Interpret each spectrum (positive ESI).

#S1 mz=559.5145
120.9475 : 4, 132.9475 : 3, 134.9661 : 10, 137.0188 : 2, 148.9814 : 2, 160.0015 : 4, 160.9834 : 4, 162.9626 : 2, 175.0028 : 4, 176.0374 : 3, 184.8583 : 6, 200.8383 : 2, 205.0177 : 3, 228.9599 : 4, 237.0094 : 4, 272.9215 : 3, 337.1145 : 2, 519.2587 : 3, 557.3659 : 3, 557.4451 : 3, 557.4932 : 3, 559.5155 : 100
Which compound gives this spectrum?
Likely inorganic or metal-containing ion. This scan alone may not settle the call. (p = 0.72). RT = 7.4 min

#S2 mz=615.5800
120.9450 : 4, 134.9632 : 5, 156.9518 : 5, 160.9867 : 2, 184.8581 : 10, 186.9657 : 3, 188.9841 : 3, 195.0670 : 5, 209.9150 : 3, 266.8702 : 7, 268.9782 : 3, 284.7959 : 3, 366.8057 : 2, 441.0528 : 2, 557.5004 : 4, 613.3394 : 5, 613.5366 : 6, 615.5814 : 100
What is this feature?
Likely inorganic or metal-containing ion. This scan alone may not settle the call. (p = 0.72). RT = 7.4 min

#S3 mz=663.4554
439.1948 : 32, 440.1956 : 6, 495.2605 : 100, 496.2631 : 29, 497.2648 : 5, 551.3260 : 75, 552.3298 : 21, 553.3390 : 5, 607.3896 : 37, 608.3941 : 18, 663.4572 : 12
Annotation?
Tentative composition C42H64O4P+. This ion alone may not settle the call. Some main peaks are unassigned, so the spectrum may be mixed. RT = 8.4 min

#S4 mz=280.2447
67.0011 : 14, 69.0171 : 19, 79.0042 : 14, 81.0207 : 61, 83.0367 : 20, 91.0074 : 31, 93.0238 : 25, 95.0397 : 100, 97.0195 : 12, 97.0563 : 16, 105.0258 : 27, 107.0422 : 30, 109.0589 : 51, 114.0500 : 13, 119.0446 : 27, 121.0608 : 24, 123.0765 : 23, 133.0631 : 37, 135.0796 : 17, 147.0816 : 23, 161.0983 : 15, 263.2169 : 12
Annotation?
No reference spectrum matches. Formula: undetermined. Precursor loses NH3 to 263.2169. RT = 4.8 min

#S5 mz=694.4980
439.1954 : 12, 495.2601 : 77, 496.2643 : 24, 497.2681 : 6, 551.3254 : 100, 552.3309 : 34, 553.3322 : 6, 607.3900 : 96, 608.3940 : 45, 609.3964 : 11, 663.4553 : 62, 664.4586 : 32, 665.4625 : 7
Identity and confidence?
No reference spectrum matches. Ranked ion formulas (unconfirmed): C36H74NO7P2+ (score 0.13, explains 84%). Precursor loses CH5N to 663.4553. RT = 8.2 min

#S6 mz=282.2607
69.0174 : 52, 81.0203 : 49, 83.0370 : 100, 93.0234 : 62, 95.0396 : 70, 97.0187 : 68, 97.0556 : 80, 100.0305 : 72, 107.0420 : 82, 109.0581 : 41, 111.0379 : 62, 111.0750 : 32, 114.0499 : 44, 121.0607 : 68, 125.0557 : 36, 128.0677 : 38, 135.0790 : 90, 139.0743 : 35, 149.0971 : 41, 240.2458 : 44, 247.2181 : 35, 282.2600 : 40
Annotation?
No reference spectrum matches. Formula: undetermined. RT = 5.9 min

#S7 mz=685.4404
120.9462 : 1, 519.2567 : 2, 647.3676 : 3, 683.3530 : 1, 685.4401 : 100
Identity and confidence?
Tentative composition C42H63NaO4P+. This ion alone may not settle the call. RT = 7.8 min

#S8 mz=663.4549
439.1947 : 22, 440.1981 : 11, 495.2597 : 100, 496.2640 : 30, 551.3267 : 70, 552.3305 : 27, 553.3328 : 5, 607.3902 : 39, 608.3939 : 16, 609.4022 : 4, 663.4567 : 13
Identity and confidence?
Tentative composition C42H64O4P+. This ion alone may not settle the call. Some main peaks are unassigned, so the spectrum may be mixed. RT = 8.4 min

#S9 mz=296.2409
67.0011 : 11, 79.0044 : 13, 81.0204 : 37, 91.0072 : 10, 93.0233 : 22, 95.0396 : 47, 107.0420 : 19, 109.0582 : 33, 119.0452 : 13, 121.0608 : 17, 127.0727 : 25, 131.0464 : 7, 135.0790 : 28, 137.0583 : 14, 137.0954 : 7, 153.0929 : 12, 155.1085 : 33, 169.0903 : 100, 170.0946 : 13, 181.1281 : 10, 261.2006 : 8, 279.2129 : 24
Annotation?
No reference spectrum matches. Formula: undetermined. Precursor loses NH3 to 279.2129. RT = 5.0 min

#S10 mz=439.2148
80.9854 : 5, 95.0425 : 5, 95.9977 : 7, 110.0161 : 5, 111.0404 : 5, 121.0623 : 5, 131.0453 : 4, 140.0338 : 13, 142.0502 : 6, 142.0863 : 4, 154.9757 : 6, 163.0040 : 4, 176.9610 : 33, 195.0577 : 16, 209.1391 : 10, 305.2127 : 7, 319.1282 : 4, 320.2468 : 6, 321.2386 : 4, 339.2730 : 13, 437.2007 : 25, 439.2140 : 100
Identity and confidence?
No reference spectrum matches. Formula: undetermined. Small ions: 142.0502 C6H8NO3+, 140.0338 C6H6NO3+. RT = 5.2 min

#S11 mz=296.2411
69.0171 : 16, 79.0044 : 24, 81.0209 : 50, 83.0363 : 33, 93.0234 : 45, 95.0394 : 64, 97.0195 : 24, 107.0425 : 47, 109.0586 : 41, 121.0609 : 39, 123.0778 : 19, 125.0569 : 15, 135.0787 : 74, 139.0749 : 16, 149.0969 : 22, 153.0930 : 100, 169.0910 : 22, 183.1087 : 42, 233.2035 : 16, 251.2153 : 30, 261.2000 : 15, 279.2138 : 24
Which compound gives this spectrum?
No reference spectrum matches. Formula: undetermined. Precursor loses NH3 to 279.2138. RT = 5.0 min

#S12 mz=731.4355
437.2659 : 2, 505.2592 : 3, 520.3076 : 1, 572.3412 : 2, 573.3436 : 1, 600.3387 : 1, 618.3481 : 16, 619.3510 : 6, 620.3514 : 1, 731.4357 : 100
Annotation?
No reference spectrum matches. Ranked ion formulas (unconfirmed): C36H63N2O13+ (score 0.12, explains 93%). RT = 4.6 min

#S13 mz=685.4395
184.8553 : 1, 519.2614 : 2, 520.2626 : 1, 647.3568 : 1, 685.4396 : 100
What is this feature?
Tentatively Tris(2,4-di-tert-butylphenyl)phosphate, CC(C)(C)c1ccc(OP(=O)(Oc2ccc(C(C)(C)C)cc2C(C)(C)C)Oc2ccc(C(C)(C)C)cc2C(C)(C)C)c(C(C)(C)C)c1 (C42H63O4P, [M+Na]+). This ion alone may not settle the call. (p = 0.64). RT = 7.9 min.
Assigned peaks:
  519.2614 C30H41NaO4P+
  685.4396 C42H63NaO4P+ precursor

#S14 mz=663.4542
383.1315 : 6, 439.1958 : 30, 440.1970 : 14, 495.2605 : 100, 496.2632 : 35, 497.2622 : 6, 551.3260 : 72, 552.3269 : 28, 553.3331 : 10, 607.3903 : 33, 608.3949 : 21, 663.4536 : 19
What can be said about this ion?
Tentative composition C42H64O4P+. This ion alone may not settle the call. Some main peaks are unassigned, so the spectrum may be mixed. RT = 8.5 min

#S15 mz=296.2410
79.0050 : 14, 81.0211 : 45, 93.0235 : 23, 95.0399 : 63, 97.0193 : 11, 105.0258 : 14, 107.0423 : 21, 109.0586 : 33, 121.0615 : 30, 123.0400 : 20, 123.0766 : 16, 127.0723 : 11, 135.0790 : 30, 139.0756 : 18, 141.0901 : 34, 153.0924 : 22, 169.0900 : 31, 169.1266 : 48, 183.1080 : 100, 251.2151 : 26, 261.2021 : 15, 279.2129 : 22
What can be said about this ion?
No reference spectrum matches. Formula: undetermined. Precursor loses NH3 to 279.2129, H2O + NH3 to 261.2021. RT = 5.0 min

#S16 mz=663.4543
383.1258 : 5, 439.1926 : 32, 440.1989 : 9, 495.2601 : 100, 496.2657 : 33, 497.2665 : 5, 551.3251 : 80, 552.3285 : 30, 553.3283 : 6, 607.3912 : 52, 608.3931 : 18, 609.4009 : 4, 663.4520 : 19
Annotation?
Tentative composition C42H64O4P+. This ion alone may not settle the call. Some main peaks are unassigned, so the spectrum may be mixed. RT = 8.4 min

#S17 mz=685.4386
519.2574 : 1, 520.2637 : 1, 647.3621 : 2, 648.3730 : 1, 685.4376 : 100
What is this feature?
Tentative composition C42H63NaO4P+. This ion alone may not settle the call. RT = 7.8 min

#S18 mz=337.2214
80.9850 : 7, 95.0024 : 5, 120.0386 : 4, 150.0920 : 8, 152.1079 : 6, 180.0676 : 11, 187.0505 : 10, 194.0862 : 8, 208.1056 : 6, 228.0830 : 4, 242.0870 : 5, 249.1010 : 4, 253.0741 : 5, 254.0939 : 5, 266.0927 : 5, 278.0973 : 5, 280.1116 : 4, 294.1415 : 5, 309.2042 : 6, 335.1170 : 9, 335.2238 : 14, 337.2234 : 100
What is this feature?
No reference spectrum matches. Formula: undetermined. Small ions: 152.1079 C9H14NO+. RT = 4.6 min

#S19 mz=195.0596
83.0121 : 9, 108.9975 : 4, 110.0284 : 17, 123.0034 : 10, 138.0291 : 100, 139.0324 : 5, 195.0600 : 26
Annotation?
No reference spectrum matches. Formula: undetermined. RT = 7.7 min

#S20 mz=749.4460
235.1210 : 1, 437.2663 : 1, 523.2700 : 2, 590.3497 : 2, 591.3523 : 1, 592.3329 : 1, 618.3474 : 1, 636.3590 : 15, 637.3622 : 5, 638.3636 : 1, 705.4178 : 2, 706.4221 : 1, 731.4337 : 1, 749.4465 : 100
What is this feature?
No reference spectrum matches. Formula: undetermined. RT = 4.4 min

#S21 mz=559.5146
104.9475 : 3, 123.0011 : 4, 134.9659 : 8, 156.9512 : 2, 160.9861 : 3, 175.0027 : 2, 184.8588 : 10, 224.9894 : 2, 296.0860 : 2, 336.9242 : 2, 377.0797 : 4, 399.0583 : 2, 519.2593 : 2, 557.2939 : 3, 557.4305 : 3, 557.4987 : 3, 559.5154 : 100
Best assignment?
Likely inorganic or metal-containing ion. This scan alone may not settle the call. (p = 0.71). RT = 7.5 min

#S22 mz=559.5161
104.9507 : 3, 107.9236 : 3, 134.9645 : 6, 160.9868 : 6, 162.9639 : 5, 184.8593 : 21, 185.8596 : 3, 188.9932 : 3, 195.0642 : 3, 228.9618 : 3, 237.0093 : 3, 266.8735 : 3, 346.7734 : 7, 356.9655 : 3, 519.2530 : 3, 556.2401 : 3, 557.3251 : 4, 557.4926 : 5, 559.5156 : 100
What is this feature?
Likely inorganic or metal-containing ion. This scan alone may not settle the call. (p = 0.74). RT = 7.3 min

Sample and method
Organism or sample type: Paenibacillus peoriae
Acquired on: impact HD
Study design: Bacterial strains (Paenibacillus peoriae, Pseudomonas fluorescens and an unknown Paenibacillus) were grown on ground coffee and sampled over a time course of 0 to 7 days. Coffee without inoculum serves as a matrix control.
Time: day 4
Extract: 50% methanol in water
Material: ground coffee culture extract
Dataset: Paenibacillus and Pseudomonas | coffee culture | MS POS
